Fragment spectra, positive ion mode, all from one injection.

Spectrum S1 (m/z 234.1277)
84.9596/3,
123.8816/2,
156.0806/43 [C11H10N+ (C6H6 lost)],
184.7827/2,
210.9509/3,
234.1278/100 [precursor]
Likely formula C17H15N ([M+H]+, ion C17H16N+). Elutes at 4.1 min.

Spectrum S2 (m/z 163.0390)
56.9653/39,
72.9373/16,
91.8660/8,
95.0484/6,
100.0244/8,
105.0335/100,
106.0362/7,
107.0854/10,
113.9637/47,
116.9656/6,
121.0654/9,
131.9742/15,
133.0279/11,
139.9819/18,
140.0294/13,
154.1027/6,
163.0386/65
Tentative composition C9H7O3+. Elutes at 4.3 min.

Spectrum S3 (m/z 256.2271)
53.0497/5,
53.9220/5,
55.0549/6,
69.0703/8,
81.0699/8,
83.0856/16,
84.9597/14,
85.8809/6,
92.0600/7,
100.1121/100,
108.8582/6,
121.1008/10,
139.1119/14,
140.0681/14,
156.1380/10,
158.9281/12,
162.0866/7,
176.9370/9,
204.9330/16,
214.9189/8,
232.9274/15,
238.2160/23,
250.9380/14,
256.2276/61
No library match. Ranked ion formulas (unconfirmed): C15H30NO2+ (47% of fragment height). Top candidate: [M+H]+ of C15H29NO2. If C15H30NO2+: assigned ions: 238.2160 C15H28NO+, 156.1380 C9H18NO+, 139.1119 C9H15O+, 121.1008 C9H13+, 100.1121 C6H14N+, 83.0856 C6H11+, 81.0699 C6H9+, 69.0703 C5H9+, 55.0549 C4H7+. Neutral losses: H2O to 238.2160. Elutes at 4.4 min.

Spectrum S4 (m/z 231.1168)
94.9172/6,
96.0437/5,
115.0545/6 [C9H7+ (C9H8 lost)],
149.0231/8,
150.0375/5,
175.0151/6,
203.0855/6 [C16H11+ (C2H4 lost)],
215.0855/7 [C17H11+ (CH4 lost)],
216.0938/43 [C17H12+•],
225.9853/13,
231.1172/100 [precursor]
Tentative composition C18H15+. The call may need more than this one scan. Elutes at 4.5 min.

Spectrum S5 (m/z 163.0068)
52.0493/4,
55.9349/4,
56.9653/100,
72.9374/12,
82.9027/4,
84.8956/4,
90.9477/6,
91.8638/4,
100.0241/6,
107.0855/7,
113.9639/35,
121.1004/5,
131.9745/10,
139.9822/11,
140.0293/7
Reads as inorganic or metal-containing ion. Elutes at 4.6 min.

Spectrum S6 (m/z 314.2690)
101.0571/7,
254.2478/100 [C16H32NO+ (C2H4O2 lost)],
255.2508/13,
314.2681/40 [precursor]
Likely formula C18H35NO3 ([M+H]+, ion C18H36NO3+). Elutes at 5.2 min.
Chance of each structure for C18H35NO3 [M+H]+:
- methyl 5-(dodecylamino)-5-oxopentanoate, CCCCCCCCCCCCNC(=O)CCCC(=O)OC (0.25)
- [(2S,3R)-2-acetamidotetradecan-3-yl] acetate, CCCCCCCCCCCC(OC(C)=O)C(C)NC(C)=O (0.10)
- something else (0.65)

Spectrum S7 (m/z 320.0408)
66.0784/7,
148.0213/15 [C8H6NS+ (C7H8O3S lost)],
182.0092/16 [C8H8NS2+ (C7H6O3 lost)],
210.0045/12 [C9H8NOS2+ (C6H6O2 lost)],
224.0529/24 [C14H10NS+ (CH4O3S lost)],
241.0552/100 [C14H11NOS+•],
242.0580/9,
264.2687/7,
291.0970/9
Likely formula C15H13NO3S2 ([M+H]+, ion C15H14NO3S2+). Elutes at 5.2 min.

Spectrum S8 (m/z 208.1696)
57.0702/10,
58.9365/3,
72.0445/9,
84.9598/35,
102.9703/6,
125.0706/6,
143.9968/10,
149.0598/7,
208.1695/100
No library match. No confident formula. By mass alone: 72.0445 C3H6NO+, 57.0702 C4H9+. Elutes at 5.2 min.

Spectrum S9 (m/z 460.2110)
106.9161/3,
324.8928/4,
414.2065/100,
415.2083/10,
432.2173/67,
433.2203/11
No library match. No confident formula. Neutral losses: CO to 432.2173, CH2O2 to 414.2065. Elutes at 5.2 min.

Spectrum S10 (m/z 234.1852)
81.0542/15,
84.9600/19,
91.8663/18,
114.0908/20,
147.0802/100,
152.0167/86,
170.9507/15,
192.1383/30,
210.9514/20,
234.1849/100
Likely formula C15H23NO ([M+H]+, ion C15H24NO+). Elutes at 5.4 min.

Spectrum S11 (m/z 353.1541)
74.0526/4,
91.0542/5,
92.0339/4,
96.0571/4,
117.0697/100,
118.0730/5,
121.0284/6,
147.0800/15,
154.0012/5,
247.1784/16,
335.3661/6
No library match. Ranked ion formulas (unconfirmed): C13H25N2O9+ (88% of fragment height). By mass alone: 117.0697 C9H9+. Elutes at 6.3 min.

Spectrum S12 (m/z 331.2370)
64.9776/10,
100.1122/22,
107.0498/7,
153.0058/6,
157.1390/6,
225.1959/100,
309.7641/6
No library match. Ranked ion formulas (unconfirmed): C20H31N2O2+ (62% of fragment height). By mass alone: 107.0498 C7H7O+, 100.1122 C6H14N+. Elutes at 6.3 min.

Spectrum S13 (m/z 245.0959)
91.8673/7,
202.0773/15 [C16H10+•],
215.0840/7,
217.1011/38 [C17H13+ (CO lost)],
227.0858/25 [C18H11+ (H2O lost)],
245.0958/100 [precursor]
Likely formula C18H12O ([M+H]+, ion C18H13O+). Elutes at 6.5 min.
Chance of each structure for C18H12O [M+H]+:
- chrysen-6-ol, Oc1cc2c3ccccc3ccc2c2ccccc12 (0.18)
- benzo[c]phenanthren-1-ol, Oc1cccc2ccc3ccc4ccccc4c3c12 (0.11)
- 1-Hydroxychrysene, Oc1cccc2c1ccc1c3ccccc3ccc21 (0.10)
- tetraphen-1-ol, Oc1cccc2ccc3cc4ccccc4cc3c12 (0.09)
- chrysen-4-ol, Oc1cccc2ccc3c4ccccc4ccc3c12 (0.05)
- something else (0.47)

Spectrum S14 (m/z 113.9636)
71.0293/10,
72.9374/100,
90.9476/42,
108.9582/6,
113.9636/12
Probably not a sample metabolite as such: iron adduct ion, FeC2H4NO+. Elutes at 6.6 min.

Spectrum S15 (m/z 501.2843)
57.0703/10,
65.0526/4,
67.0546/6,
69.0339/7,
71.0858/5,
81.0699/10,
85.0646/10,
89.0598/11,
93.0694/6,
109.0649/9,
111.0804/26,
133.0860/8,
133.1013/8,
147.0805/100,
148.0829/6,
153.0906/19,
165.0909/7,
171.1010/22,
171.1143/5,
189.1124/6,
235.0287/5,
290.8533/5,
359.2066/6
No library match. Ranked ion formulas (unconfirmed): C29H41O7+ (90% of fragment height). If C29H41O7+: fragments: 359.2066 C18H31O7+, 189.1124 C9H17O4+, 171.1010 C9H15O3+, 165.0909 C10H13O2+, 153.0906 C9H13O2+, 147.0805 C10H11O+, 133.1013 C10H13+, 111.0804 C7H11O+, 109.0649 C7H9O+, 93.0694 C7H9+, 85.0646 C5H9O+, 81.0699 C6H9+, 71.0858 C5H11+, 69.0339 C4H5O+, 67.0546 C5H7+, 57.0703 C4H9+. Elutes at 6.9 min.

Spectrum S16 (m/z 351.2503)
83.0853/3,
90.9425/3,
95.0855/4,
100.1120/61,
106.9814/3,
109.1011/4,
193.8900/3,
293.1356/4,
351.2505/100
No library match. No confident formula. By mass alone: 109.1011 C8H13+, 100.1120 C6H14N+, 95.0855 C7H11+, 83.0853 C6H11+. Elutes at 7.1 min.

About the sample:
Source: Marinobacter
MS platform: Q Exactive
Preparation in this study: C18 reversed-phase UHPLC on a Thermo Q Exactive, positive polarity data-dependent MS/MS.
Data set: Bacterial inhibitory zone exp 20190118
Tags: bacteria
